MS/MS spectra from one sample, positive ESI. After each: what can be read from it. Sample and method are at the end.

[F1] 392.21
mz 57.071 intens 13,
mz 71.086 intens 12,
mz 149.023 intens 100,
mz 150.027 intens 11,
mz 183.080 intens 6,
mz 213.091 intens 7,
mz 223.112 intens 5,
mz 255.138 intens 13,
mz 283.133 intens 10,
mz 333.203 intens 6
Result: Low-mass fragments fit 71.086 C5H11+, 57.071 C4H9+. RT 4.4 min.

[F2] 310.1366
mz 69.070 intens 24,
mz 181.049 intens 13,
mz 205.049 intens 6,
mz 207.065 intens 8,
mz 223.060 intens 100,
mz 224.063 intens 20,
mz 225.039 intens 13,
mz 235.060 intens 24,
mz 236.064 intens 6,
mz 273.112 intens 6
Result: Tentative composition C16H21O6+. The selected precursor is its M+1 isotope peak. RT 4.3 min.

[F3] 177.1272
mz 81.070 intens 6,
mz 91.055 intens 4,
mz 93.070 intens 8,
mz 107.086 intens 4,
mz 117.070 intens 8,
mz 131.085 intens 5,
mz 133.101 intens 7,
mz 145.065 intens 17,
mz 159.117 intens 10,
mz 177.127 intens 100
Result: Low-mass fragments fit 159.117 C12H15+, 133.101 C10H13+, 131.085 C10H11+, 117.070 C9H9+, 107.086 C8H11+, 93.070 C7H9+, 91.055 C7H7+, 81.070 C6H9+. Often a marker: 91.055 (benzyl or tropylium); isomers are possible. RT 4.4 min.

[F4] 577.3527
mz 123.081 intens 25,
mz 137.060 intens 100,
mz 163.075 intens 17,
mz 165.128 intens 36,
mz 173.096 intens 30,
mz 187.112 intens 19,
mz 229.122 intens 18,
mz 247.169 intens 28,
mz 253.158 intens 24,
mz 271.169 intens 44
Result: Unassigned. RT 4.2 min.

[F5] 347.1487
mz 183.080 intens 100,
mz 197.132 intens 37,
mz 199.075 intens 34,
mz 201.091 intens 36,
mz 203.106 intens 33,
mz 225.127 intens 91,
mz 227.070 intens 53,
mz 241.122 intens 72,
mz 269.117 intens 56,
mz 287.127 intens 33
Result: Not annotated. RT 4.4 min.

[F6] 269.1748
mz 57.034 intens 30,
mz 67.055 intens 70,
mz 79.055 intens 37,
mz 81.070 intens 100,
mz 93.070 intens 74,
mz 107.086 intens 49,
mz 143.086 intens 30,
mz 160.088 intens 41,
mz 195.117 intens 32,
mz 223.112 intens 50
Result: Low-mass fragments fit 107.086 C8H11+, 93.070 C7H9+, 81.070 C6H9+, 79.055 C6H7+, 67.055 C5H7+, 57.034 C3H5O+. RT 4.1 min.

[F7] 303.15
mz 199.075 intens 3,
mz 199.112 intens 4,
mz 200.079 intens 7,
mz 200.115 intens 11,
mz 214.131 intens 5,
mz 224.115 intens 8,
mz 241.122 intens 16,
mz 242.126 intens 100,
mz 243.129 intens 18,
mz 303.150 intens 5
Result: Tentative composition C18H21O4+. The selected precursor is its M+2 isotope peak. RT 4.1 min.

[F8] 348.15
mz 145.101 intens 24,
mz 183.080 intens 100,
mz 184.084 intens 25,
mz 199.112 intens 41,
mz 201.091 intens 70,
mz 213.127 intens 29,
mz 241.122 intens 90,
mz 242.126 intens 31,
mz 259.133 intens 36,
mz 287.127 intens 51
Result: Tentative composition C19H23O6+. The selected precursor is its M+1 isotope peak. RT 4.2 min.

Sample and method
Source: Euphorbiaceae
Mass spectrometer: Q-Exactive Plus
Preparation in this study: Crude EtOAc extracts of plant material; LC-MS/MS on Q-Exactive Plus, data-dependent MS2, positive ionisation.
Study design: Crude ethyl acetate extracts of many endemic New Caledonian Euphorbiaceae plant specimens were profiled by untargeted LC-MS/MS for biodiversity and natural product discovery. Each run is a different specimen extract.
Setting: New Caledonia
Material: plant crude extract
Extract: ethyl acetate
Method: Q-Exactive Plus, ddMS2, positive mode
Project: New Caledonian Euphorbiaceae part2
